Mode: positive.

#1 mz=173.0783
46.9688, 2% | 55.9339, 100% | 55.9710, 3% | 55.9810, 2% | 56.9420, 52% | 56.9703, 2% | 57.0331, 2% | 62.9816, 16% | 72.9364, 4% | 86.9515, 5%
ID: Reads as inorganic or metal-containing ion. (p = 0.80). Retention time: 49 s.

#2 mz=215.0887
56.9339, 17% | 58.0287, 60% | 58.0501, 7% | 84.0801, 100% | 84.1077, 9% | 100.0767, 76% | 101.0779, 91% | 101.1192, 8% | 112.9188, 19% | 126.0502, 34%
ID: Small ions: 84.0801 C5H10N+, 58.0287 C2H4NO+. Commonly read as 84.0801 (lysine or pipecolate immonium), though other structures fit. Retention time: 41 s.

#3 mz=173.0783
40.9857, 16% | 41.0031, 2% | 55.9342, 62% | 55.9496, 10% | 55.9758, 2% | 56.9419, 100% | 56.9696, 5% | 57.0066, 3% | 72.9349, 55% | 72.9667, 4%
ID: Reads as inorganic or metal-containing ion. (p = 0.80). Retention time: 40 s.

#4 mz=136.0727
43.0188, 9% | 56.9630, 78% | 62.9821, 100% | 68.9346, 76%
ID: The ion is C6H11NNaO+. Another ion of the same compound would help confirm this. Much of the strong signal is not assigned to this ion. Retention time: 49 s.

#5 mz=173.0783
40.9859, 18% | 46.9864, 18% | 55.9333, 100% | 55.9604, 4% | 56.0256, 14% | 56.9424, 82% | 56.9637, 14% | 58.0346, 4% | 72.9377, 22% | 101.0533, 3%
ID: Reads as inorganic or metal-containing ion. (p = 0.80). Retention time: 46 s.

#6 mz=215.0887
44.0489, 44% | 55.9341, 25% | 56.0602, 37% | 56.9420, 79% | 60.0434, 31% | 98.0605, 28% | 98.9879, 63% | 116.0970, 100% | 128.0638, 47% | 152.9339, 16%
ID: Small ions: 60.0434 C2H6NO+, 44.0489 C2H6N+. Retention time: 43 s.

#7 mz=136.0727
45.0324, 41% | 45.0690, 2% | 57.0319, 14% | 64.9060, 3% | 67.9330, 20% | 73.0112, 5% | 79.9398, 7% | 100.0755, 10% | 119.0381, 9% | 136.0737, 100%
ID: The ion is C6H11NNaO+. Another ion of the same compound would help confirm this. Retention time: 46 s.

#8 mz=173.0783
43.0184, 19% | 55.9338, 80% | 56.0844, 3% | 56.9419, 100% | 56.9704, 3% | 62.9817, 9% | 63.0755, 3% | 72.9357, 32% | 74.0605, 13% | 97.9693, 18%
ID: Reads as inorganic or metal-containing ion. (p = 0.80). Retention time: 44 s.

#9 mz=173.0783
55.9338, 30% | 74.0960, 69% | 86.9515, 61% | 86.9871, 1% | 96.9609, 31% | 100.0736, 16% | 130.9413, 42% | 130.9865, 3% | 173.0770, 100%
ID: Reads as inorganic or metal-containing ion. A better scan would help confirm this. (p = 0.78). Retention time: 40 s.

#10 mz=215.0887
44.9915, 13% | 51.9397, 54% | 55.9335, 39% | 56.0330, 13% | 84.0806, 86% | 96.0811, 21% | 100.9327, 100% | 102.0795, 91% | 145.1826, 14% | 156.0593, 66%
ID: Small ions: 84.0806 C5H10N+. Commonly read as 84.0806 (lysine or pipecolate immonium), though other structures fit. Retention time: 53 s.

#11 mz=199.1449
41.0380, 3% | 56.0496, 1% | 58.0284, 34% = C2H4NO+ | 58.0653, 3% | 69.0332, 11% = C4H5O+ | 70.0650, 1% | 82.0644, 2% | 98.0596, 2% | 100.0755, 100% = C5H10NO+ (C5H9NO lost)
ID: Ion formula probably C10H19N2O2+. The call may need more than this one scan. (p = 0.75). Retention time: 42 s.

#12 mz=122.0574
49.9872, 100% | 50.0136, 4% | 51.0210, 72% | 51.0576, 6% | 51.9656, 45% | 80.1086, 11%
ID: Ion formula probably C5H9NNaO+. Another ion of the same compound would help confirm this. Much of the strong signal is not assigned to this ion. Retention time: 54 s.

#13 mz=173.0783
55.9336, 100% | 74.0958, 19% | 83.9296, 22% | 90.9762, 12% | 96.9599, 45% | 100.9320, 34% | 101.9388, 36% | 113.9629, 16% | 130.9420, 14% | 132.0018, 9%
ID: Reads as inorganic or metal-containing ion. (p = 0.80). Retention time: 44 s.

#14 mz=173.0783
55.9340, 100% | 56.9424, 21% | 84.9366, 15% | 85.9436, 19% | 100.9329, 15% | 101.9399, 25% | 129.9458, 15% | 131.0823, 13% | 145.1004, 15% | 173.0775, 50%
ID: Reads as inorganic or metal-containing ion. A better scan would help confirm this. (p = 0.78). Retention time: 46 s.

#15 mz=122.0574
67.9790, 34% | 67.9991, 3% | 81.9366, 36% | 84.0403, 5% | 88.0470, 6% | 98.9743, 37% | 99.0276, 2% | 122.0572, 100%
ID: Ion formula probably C5H9NNaO+. Another ion of the same compound would help confirm this. Much of the strong signal is not assigned to this ion. Retention time: 54 s.

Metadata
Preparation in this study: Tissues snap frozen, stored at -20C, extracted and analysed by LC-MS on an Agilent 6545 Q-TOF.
Material: nortrilobolide
Run type: standard
Title: Thapsia Chemical Defense
Tags: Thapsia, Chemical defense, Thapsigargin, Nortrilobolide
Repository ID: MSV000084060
